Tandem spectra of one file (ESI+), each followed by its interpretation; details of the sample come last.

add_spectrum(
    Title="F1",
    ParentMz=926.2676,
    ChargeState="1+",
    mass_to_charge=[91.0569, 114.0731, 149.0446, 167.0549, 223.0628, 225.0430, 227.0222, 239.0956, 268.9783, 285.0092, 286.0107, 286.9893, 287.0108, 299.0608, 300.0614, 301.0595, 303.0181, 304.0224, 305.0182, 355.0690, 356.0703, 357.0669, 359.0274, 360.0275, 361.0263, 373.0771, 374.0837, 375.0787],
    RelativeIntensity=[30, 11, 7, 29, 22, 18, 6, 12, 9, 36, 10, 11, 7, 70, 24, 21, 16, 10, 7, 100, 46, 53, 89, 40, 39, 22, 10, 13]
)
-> Likely siloxane background ion. Estimated probability 0.95. RT = 11.0 min

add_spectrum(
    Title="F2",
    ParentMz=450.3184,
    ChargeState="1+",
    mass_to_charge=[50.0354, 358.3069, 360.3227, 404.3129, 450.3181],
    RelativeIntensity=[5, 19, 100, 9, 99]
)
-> Ranked ion formulas (unconfirmed): C24H45NNaO5+, score 0.21. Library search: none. RT = 11.6 min

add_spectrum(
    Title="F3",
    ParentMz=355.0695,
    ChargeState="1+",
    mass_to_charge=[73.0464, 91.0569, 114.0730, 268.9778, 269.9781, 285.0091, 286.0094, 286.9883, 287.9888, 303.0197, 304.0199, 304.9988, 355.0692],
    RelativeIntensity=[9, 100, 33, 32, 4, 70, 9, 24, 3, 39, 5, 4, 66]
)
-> Likely siloxane background ion. Estimated probability 0.95. RT = 11.1 min

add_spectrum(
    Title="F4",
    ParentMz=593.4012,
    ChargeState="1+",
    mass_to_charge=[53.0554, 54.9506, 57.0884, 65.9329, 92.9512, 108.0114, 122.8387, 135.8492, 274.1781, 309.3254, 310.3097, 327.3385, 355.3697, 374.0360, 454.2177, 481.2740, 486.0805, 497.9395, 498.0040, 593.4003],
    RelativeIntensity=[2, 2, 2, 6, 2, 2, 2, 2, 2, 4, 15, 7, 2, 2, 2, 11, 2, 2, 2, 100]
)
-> Composition C32H58NaO8+; not identified further. This scan alone may not settle the call. RT = 11.6 min

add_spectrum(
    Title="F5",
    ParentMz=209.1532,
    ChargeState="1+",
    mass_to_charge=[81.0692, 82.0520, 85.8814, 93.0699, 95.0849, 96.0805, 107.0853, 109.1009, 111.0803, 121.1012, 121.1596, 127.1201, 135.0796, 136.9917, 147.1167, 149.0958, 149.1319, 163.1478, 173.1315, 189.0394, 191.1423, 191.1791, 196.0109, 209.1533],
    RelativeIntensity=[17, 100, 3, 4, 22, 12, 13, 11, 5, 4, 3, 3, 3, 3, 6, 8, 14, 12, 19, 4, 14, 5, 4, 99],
    ion=["C6H9+ (loss of C7H12O2)", "", "", "", "C7H11+ (loss of C6H10O2)", "", "C8H11+ (loss of C5H10O2)", "C8H13+ (loss of C5H8O2)", "C7H11O+ (loss of C6H10O)", "", "", "", "", "", "C11H15+ (loss of C2H6O2)", "C10H13O+ (loss of C3H8O)", "C11H17+ (loss of C2H4O2)", "C12H19+ (loss of CH2O2)", "C13H17+ (loss of 2 H2O)", "", "C13H19O+ (loss of H2O)", "", "", "C13H21O2+ precursor"]
)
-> Composition C13H21O2+; not identified further. Estimated probability 1.00. RT = 10.9 min

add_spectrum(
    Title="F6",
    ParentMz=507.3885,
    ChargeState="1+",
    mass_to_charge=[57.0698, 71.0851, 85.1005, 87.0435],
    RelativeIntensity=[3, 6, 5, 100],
    ion=["", "C5H11+", "C6H13+", "C4H7O2+"]
)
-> Tentatively CCCCCCCCCCCCCOCCOCCOCCOCCOCCOCCOC(C)=O or a related isomer (C27H54O8, [M+H]+). Estimated probability 0.60. RT = 10.6 min.
Possible structures for C27H54O8 [M+H]+ (probability): CCCCCCCCCCCCCOCCOCCOCCOCCOCCOCCOC(C)=O 60%; none of these 40%

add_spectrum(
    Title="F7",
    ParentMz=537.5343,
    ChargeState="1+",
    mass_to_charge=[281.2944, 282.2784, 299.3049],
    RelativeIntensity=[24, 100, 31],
    ion=["C18H37N2+", "C18H36NO+", "C18H39N2O+"]
)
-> Likely N-[2-(hexadecanoylamino)ethyl]hexadecanamide, CCCCCCCCCCCCCCCC(=O)NCCNC(=O)CCCCCCCCCCCCCCC or a close isomer (C34H68N2O2, [M+H]+). Estimated probability 0.73. RT = 11.0 min.
Possible structures for C34H68N2O2 [M+H]+ (probability): N-[2-(hexadecanoylamino)ethyl]hexadecanamide, CCCCCCCCCCCCCCCC(=O)NCCNC(=O)CCCCCCCCCCCCCCC 73%; 2-hexyl-N-[2-(2-hexyldecanoylamino)ethyl]decanamide, CCCCCCCCC(CCCCCC)C(=O)NCCNC(=O)C(CCCCCC)CCCCCCCC 4%; none of these 23%

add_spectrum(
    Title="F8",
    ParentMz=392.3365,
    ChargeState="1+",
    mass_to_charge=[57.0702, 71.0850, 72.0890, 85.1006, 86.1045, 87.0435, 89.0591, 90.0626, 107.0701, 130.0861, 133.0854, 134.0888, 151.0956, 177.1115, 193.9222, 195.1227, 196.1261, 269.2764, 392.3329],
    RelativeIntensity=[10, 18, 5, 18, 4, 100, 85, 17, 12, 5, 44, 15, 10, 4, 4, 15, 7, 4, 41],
    ion=["C4H9+", "C5H11+", "", "C6H13+", "", "C4H7O2+", "", "", "C4H11O3+", "", "", "", "C6H15O4+", "", "", "C8H19O5+ (loss of C13H27N)", "", "", "C21H46NO5+ precursor"]
)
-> Tentatively 2-[2-(2-tridecoxyethoxy)ethoxy]ethyl acetate, CCCCCCCCCCCCCOCCOCCOCCOC(C)=O or a related isomer (C21H42O5, [M+NH4]+). This scan alone may not settle the call. Estimated probability 0.56. RT = 10.9 min.
Possible structures for C21H42O5 [M+NH4]+ (probability): 2-[2-(2-tridecoxyethoxy)ethoxy]ethyl acetate, CCCCCCCCCCCCCOCCOCCOCCOC(C)=O 56%; none of these 44%

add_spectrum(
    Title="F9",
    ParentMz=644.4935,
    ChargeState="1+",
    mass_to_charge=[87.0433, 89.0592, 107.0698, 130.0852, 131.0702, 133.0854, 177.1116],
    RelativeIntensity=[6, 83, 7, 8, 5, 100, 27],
    ion=["C4H7O2+", "C4H9O2+", "C4H11O3+", "", "C6H11O3+", "C6H13O3+", "C8H17O4+"]
)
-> C32H70NO11+; most likely C32H66O11 as [M+NH4]+. No structure assigned. Estimated probability 0.87. RT = 10.0 min.
Possible structures for C32H66O11 [M+NH4]+ (probability): CCCCCCCCCCCCOCCOCCOCCOCCOCCOCCOCCOCCOCCOCCO 37%; CC(C)CC(C)CC(CC(C)C)OCCOCCOCCOCCOCCOCCOCCOCCOCCOCCO 6%; CCCCCCCCCCC(C)OCCOCCOCCOCCOCCOCCOCCOCCOCCOCCO (in silico) 4%; none of these 53%

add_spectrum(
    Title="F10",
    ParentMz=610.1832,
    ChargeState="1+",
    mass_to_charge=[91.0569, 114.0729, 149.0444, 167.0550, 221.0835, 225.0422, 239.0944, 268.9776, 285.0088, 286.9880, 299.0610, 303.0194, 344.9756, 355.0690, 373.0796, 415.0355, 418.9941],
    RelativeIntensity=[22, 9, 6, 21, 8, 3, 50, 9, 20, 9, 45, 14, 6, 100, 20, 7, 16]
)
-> Likely siloxane background ion. Estimated probability 0.95. RT = 11.6 min

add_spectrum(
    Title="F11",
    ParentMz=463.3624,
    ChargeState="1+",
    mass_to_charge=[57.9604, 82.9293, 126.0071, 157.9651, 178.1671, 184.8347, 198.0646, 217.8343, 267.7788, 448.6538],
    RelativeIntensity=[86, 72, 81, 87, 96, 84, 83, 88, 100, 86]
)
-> Tentative composition C25H51O7+. This scan alone may not settle the call. RT = 10.7 min

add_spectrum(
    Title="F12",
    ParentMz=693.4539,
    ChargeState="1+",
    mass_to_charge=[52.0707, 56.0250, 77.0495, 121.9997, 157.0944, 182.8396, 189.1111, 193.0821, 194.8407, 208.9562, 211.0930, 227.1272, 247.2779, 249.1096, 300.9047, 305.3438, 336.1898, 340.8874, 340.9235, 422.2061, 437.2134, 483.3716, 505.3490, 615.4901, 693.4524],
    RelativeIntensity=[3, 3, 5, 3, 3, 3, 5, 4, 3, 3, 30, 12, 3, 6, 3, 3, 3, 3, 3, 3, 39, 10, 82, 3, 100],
    ion=["", "", "", "", "", "", "C9H17O4+", "C9H14NaO3+", "", "C4HO10+", "C9H16NaO4+", "C12H19O4+", "", "C12H18NaO4+", "", "", "", "", "", "", "C21H34NaO8+", "", "", "", "C37H66NaO10+ precursor"]
)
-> Tentative composition C37H66NaO10+. RT = 11.3 min

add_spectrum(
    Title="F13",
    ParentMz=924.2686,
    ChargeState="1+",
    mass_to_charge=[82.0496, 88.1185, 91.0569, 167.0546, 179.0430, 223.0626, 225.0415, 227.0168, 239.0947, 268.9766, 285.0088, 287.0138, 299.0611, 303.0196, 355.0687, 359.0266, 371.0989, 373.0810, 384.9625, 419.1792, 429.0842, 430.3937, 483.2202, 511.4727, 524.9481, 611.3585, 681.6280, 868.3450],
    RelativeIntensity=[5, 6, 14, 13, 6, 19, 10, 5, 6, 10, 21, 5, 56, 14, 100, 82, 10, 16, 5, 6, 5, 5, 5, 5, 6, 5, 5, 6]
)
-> Likely siloxane background ion. Estimated probability 0.95. RT = 11.0 min

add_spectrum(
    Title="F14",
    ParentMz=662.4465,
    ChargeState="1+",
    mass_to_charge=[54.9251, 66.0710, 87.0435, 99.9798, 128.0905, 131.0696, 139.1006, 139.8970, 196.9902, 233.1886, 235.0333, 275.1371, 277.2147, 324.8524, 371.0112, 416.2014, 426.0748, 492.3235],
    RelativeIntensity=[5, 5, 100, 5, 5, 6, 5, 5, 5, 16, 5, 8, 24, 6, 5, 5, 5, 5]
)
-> Fragments with one fitting formula: 131.0696 C6H11O3+, 87.0435 C4H7O2+. No formula scored well. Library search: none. RT = 10.0 min

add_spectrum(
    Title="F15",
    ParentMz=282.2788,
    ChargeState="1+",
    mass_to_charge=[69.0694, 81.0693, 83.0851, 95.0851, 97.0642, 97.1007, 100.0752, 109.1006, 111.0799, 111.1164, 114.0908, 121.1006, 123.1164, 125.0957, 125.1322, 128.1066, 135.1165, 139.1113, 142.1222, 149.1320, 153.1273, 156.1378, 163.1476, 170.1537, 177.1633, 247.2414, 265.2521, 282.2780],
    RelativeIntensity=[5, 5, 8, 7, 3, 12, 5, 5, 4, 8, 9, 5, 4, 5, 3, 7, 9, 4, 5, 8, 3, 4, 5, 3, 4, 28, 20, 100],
    ion=["C5H9+", "C6H9+", "C6H11+ (loss of C12H25NO)", "C7H11+ (loss of C11H25NO)", "C6H9O+ (loss of C12H27N)", "C7H13+ (loss of C11H23NO)", "C5H10NO+ (loss of C13H26)", "C8H13+ (loss of C10H23NO)", "C7H11O+ (loss of C11H25N)", "C8H15+ (loss of C10H21NO)", "C6H12NO+ (loss of C12H24)", "C9H13+ (loss of C9H23NO)", "C9H15+ (loss of C9H21NO)", "C8H13O+ (loss of C10H23N)", "C9H17+ (loss of C9H19NO)", "C7H14NO+ (loss of C11H22)", "C10H15+ (loss of C8H21NO)", "C9H15O+ (loss of C9H21N)", "C8H16NO+ (loss of C10H20)", "C11H17+ (loss of C7H19NO)", "C10H17O+ (loss of C8H19N)", "C9H18NO+ (loss of C9H18)", "", "C10H20NO+ (loss of C8H16)", "", "C18H31+ (loss of H2O + NH3)", "C18H33O+ (loss of NH3)", "C18H36NO+ precursor"]
)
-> Tentatively the lipid FA 18:1 amide (C18H35NO, [M+H]+). Estimated probability 0.51. RT = 10.7 min

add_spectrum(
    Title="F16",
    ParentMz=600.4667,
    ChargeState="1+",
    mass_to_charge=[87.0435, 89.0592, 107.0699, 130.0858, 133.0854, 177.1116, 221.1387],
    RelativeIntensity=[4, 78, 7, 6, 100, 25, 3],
    ion=["C4H7O2+", "C4H9O2+", "C4H11O3+", "", "C6H13O3+", "C8H17O4+", ""]
)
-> Tentatively Polidocanol, CCCCCCCCCCCCOCCOCCOCCOCCOCCOCCOCCOCCOCCO or a related isomer (C30H62O10, [M+NH4]+). Estimated probability 0.69. RT = 10.1 min.
Possible structures for C30H62O10 [M+NH4]+ (probability): Polidocanol, CCCCCCCCCCCCOCCOCCOCCOCCOCCOCCOCCOCCOCCO 69%; none of these 31%

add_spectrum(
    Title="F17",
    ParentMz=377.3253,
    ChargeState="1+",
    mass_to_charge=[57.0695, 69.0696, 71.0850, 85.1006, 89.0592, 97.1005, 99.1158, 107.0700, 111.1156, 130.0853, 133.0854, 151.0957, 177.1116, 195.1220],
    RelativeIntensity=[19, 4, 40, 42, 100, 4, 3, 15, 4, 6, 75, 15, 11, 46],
    ion=["C4H9+", "", "C5H11+", "C6H13+", "", "", "", "C4H11O3+", "", "", "", "C6H15O4+", "", "C8H19O5+ (loss of C13H26)"]
)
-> Tentatively 2-[2-[2-(2-tridecoxyethoxy)ethoxy]ethoxy]ethanol, CCCCCCCCCCCCCOCCOCCOCCOCCO or a related isomer (C21H44O5, [M+H]+). Estimated probability 0.58. RT = 10.3 min.
Possible structures for C21H44O5 [M+H]+ (probability): 2-[2-[2-(2-tridecoxyethoxy)ethoxy]ethoxy]ethanol, CCCCCCCCCCCCCOCCOCCOCCOCCO 58%; none of these 42%

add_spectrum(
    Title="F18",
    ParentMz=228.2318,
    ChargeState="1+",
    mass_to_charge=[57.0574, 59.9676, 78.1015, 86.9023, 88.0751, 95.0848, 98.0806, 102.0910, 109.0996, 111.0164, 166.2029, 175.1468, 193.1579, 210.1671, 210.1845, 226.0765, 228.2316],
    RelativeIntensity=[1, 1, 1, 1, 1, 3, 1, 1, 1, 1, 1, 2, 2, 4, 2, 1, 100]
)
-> Composition C14H30NO+; not identified further. This scan alone may not settle the call. RT = 10.0 min

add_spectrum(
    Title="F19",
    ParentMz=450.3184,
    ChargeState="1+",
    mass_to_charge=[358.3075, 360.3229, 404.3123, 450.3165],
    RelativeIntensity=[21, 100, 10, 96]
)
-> Ranked ion formulas (unconfirmed): C24H45NNaO5+, score 0.20. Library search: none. RT = 11.2 min

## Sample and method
Source given for the study: environmental samples
Acquired on: Q Exactive
Setting: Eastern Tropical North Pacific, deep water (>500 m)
Material: deep seawater dissolved organic matter
Dataset: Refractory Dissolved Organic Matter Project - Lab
Tags: dissolved organic matter
